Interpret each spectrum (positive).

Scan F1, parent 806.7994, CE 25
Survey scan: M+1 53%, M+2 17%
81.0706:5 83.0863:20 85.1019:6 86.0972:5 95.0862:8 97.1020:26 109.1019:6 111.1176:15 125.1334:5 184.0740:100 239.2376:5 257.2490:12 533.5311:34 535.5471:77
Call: By mass alone: 111.1176 C8H15+, 109.1019 C8H13+, 97.1020 C7H13+, 95.0862 C7H11+, 85.1019 C6H13+, 83.0863 C6H11+, 81.0706 C6H9+. RT = 1062 s

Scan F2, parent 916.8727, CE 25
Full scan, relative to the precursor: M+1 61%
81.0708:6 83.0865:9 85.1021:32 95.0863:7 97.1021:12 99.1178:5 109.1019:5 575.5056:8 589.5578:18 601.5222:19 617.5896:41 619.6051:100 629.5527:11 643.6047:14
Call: Best ion formula, uncertain: C59H114NO5+. RT = 1062 s.
Annotated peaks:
- 81.0708 = C6H9+
- 83.0865 = C6H11+
- 85.1021 = C6H13+
- 95.0863 = C7H11+
- 97.1021 = C7H13+
- 99.1178 = C7H15+
- 109.1019 = C8H13+
- 575.5056 = C37H67O4+
- 589.5578 = C39H73O3+
- 617.5896 = C41H77O3+
- 619.6051 = C41H79O3+
- 643.6047 = C43H79O3+

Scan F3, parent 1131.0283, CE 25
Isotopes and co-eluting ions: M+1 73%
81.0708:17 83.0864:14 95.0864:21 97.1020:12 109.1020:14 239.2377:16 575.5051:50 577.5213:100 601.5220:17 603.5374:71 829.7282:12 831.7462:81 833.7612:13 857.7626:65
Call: Best ion formula, uncertain: C71H136NO8+. RT = 1063 s

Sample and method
Mass spectrometer: Thermo Q Exactive Plus Orbitrap
Method: positive mode, reversed phase C18
Run type: pooled QC
Run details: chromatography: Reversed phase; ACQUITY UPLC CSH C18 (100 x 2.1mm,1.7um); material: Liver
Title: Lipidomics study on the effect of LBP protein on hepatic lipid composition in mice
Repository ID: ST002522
